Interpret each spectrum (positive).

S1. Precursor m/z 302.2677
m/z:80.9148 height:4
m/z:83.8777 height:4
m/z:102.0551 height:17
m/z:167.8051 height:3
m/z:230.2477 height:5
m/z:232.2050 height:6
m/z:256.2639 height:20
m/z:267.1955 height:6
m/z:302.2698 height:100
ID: Losses from the precursor: CH2O2 to 256.2639. Eluted at 5.3 min.

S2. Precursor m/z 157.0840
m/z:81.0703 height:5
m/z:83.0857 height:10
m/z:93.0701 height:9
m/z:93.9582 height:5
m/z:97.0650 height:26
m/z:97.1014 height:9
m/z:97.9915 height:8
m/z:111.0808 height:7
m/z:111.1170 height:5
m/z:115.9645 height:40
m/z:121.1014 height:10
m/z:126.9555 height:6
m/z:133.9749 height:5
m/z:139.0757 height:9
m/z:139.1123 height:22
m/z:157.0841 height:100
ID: Unknown. Eluted at 5.1 min.

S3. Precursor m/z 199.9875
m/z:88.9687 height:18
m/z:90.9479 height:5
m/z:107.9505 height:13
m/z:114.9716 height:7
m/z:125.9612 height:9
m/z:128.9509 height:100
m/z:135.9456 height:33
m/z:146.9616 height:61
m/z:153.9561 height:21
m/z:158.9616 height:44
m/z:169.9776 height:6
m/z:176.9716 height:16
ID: Likely inorganic or metal-containing ion. Eluted at 5.0 min.

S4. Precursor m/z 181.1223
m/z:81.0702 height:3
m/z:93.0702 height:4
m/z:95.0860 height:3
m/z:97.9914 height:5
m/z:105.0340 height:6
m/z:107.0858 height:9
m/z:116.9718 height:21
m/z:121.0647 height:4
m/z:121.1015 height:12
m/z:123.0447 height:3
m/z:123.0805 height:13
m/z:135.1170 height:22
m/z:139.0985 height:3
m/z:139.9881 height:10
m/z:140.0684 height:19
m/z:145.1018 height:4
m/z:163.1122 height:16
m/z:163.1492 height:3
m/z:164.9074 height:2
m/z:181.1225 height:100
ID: Likely Dihydroactinidiolide, CC1(C)CCCC2(C)OC(=O)C=C12 (C11H16O2, [M+H]+). Eluted at 5.2 min.
Fragment ions: 81.0702 C6H9+ | 93.0702 C7H9+ (loss of C4H8O2) | 95.0860 C7H11+ (loss of C4H6O2) | 107.0858 C8H11+ (loss of C3H6O2) | 121.0647 C8H9O+ (loss of C3H8O) | 121.1015 C9H13+ (loss of C2H4O2) | 123.0447 C7H7O2+ (loss of C4H10) | 123.0805 C8H11O+ (loss of C3H6O) | 135.1170 C10H15+ (loss of CH2O2) | 145.1018 C11H13+ (loss of 2 H2O) | 163.1122 C11H15O+ (loss of H2O) | 181.1225 C11H17O2+ (precursor)
Ranked candidates for C11H16O2 [M+H]+: Dihydroactinidiolide, CC1(C)CCCC2(C)OC(=O)C=C12 (84%) | not listed (16%)

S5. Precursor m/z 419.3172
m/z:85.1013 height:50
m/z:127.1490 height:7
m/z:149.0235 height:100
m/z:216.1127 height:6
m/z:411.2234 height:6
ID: [M+H]+ of C26H42O4; a weak lead is Diisononyl phthalate, CC(C)CCCCCCOC(=O)c1ccccc1C(=O)OCCCCCCC(C)C or something close to it. Class: Benzene and substituted derivatives. Eluted at 5.4 min.
Fragment ions: 85.1013 C6H13+ | 127.1490 C9H19+ | 149.0235 C8H5O3+
Ranked candidates for C26H42O4 [M+H]+: Diisononyl phthalate, CC(C)CCCCCCOC(=O)c1ccccc1C(=O)OCCCCCCC(C)C (52%) | Bis(3,5,5-trimethylhexyl) phthalate, CC(CCOC(=O)c1ccccc1C(=O)OCCC(C)CC(C)(C)C)CC(C)(C)C (6%) | Dinonyl phthalate, CCCCCCCCCOC(=O)c1ccccc1C(=O)OCCCCCCCCC (5%) | not listed (37%)

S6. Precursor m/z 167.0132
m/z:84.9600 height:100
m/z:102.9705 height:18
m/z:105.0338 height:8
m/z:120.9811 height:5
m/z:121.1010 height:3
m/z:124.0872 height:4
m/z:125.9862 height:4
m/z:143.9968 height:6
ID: Likely inorganic or metal-containing ion. Eluted at 5.4 min.

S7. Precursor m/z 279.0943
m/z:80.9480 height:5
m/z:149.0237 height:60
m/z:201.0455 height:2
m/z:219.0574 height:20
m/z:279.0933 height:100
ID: The ion is C18H16OP+. Eluted at 5.3 min.

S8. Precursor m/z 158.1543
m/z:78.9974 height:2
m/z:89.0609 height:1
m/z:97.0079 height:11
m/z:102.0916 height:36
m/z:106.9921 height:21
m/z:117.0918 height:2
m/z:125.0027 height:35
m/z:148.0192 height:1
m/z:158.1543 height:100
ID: C9H20NO+; most likely C9H19NO as [M+H]+. No structure assigned. Eluted at 5.0 min.

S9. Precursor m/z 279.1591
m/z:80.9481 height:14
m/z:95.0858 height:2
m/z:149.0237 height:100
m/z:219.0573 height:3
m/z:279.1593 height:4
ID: [M+H]+ of C16H22O4; a weak lead is Dibutyl phthalate, CCCCOC(=O)c1ccccc1C(=O)OCCCC or something close to it. Class: Benzene and substituted derivatives. Eluted at 5.1 min.
Fragment ions: 149.0237 C8H5O3+ | 279.1593 C16H23O4+ (precursor)
Ranked candidates for C16H22O4 [M+H]+: Dibutyl phthalate, CCCCOC(=O)c1ccccc1C(=O)OCCCC (61%) | Diisobutyl phthalate, CC(C)COC(=O)c1ccccc1C(=O)OCC(C)C (8%) | not listed (31%)

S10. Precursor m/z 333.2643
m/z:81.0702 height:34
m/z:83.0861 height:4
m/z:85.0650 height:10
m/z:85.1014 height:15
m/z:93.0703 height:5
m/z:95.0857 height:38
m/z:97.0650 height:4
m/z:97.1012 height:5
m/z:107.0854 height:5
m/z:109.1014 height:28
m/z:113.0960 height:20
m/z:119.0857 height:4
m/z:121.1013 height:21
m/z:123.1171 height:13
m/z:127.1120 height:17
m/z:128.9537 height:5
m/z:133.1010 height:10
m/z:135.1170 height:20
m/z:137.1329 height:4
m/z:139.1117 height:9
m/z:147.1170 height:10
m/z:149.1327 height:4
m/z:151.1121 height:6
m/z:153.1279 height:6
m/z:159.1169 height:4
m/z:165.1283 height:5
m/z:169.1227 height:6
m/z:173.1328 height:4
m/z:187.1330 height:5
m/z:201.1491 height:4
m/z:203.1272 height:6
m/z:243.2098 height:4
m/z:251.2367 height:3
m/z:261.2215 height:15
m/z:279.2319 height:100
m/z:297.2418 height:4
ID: C18H37O5+; most likely C18H36O5 as [M+H]+. No structure assigned. Class: Fatty Acyls. Eluted at 5.3 min.
Fragment ions: 81.0702 C6H9+ | 85.0650 C5H9O+ | 85.1014 C6H13+ | 93.0703 C7H9+ | 95.0857 C7H11+ | 97.0650 C6H9O+ | 97.1012 C7H13+ | 107.0854 C8H11+ | 109.1014 C8H13+ | 113.0960 C7H13O+ | 119.0857 C9H11+ | 121.1013 C9H13+ | 123.1171 C9H15+ | 127.1120 C8H15O+ | 133.1010 C10H13+ | 135.1170 C10H15+ | 139.1117 C9H15O+ | 147.1170 C11H15+ | 151.1121 C10H15O+ | 153.1279 C10H17O+ | 159.1169 C12H15+ | 165.1283 C11H17O+ | 169.1227 C10H17O2+ | 187.1330 C10H19O3+ | 201.1491 C11H21O3+ | 203.1272 C10H19O4+ | 243.2098 C18H27+ (loss of H10O5) | 261.2215 C18H29O+ (loss of H8O4) | 279.2319 C18H31O2+ (loss of 3 H2O)
Ranked candidates for C18H36O5 [M+H]+: 9,11,12-trihydroxyoctadecanoic acid, CCCCCCC(O)C(O)CC(O)CCCCCCCC(=O)O (9%) | 10,11,12-trihydroxyoctadecanoic acid, CCCCCCC(O)C(O)C(O)CCCCCCCCC(=O)O (6%) | 9,10,12-trihydroxyoctadecanoic acid, CCCCCCC(O)CC(O)C(O)CCCCCCCC(=O)O (5%) | not listed (80%)

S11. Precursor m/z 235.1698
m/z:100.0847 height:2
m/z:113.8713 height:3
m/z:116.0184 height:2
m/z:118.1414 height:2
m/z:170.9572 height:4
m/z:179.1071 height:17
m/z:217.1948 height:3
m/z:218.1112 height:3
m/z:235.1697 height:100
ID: Ion formula probably C15H23O2+. Eluted at 5.1 min.

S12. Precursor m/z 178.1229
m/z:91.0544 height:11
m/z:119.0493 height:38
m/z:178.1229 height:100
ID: The ion is C11H16NO+. Eluted at 5.3 min.
Fragment ions: 91.0544 C7H7+ (loss of C4H9NO) | 119.0493 C8H7O+ (loss of C3H9N) | 178.1229 C11H16NO+ (precursor)

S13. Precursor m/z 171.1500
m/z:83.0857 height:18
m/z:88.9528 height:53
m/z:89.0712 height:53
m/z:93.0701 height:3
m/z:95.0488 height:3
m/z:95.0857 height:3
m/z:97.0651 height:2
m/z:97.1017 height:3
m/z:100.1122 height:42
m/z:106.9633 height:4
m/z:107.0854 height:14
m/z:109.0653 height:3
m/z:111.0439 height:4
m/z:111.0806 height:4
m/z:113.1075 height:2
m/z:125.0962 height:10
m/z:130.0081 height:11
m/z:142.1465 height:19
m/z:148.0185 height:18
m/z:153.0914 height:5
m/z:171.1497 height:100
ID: C9H19N2O+; most likely C9H18N2O as [M+H]+. No structure assigned. Eluted at 5.0 min.
Fragment ions: 83.0857 C6H11+ (loss of C3H8N2O) | 89.0712 C3H9N2O+ (loss of C6H10) | 93.0701 C7H9+ (loss of C2H10N2O) | 95.0857 C7H11+ (loss of C2H8N2O) | 97.0651 C6H9O+ (loss of C3H10N2) | 97.1017 C7H13+ (loss of C2H6N2O) | 100.1122 C6H14N+ (loss of C3H5NO) | 107.0854 C8H11+ (loss of CH8N2O) | 111.0806 C7H11O+ (loss of C2H8N2) | 113.1075 C6H13N2+ (loss of C3H6O) | 125.0962 C8H13O+ (loss of CH6N2) | 171.1497 C9H19N2O+ (precursor)
Ranked candidates for C9H18N2O [M+H]+: 2-amino-N-cyclohexylpropanamide, CC(N)C(=O)NC1CCCCC1 (16%) | 1-Cyclohexyl-3-ethylurea, CCNC(=O)NC1CCCCC1 (4%) | not listed (80%)

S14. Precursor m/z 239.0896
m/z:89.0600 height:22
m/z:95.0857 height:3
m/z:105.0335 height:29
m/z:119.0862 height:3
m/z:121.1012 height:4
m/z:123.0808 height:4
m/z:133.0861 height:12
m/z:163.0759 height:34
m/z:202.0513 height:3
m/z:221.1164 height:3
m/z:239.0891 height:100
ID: [M+Na]+ of C10H16O5; best candidate, uncertain: Lactone G (AA-DEG), O=C1CCCCC(=O)OCCOCCO1. Another ion of the same compound would help confirm this. Eluted at 5.0 min.
Fragment ions: 89.0600 C4H9O2+ | 95.0857 C7H11+ | 105.0335 C7H5O+ | 119.0862 C9H11+ | 121.1012 C9H13+ | 123.0808 C8H11O+ | 133.0861 C6H13O3+ | 163.0759 C10H11O2+ (loss of H5NaO3) | 239.0891 C10H16NaO5+ (precursor)

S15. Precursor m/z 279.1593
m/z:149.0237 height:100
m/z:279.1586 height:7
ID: C16H23O4+; most likely C16H22O4 as [M+H]+. No structure assigned. Class: Benzene and substituted derivatives. Eluted at 5.5 min.
Fragment ions: 149.0237 C8H5O3+ | 279.1586 C16H23O4+ (precursor)
Ranked candidates for C16H22O4 [M+H]+: Dibutyl phthalate, CCCCOC(=O)c1ccccc1C(=O)OCCCC (30%) | Diisobutyl phthalate, CC(C)COC(=O)c1ccccc1C(=O)OCC(C)C (5%) | Octyl hydrogen phthalate, CCCCCCCCOC(=O)c1ccccc1C(=O)O (5%) | not listed (60%)

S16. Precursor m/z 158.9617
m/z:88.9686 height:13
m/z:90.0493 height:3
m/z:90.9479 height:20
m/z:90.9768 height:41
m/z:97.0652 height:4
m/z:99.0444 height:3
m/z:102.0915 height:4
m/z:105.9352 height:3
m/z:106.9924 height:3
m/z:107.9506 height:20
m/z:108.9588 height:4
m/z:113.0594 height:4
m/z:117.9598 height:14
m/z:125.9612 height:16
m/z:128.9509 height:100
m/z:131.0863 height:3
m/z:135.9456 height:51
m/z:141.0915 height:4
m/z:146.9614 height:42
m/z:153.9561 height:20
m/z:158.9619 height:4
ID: Likely inorganic or metal-containing ion. Eluted at 4.9 min.

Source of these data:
MS platform: Q-Exactive
Sample: run type: blank; method: Q-Exactive LC-MS/MS
Data set: DOM Scripps Pier - 02162016
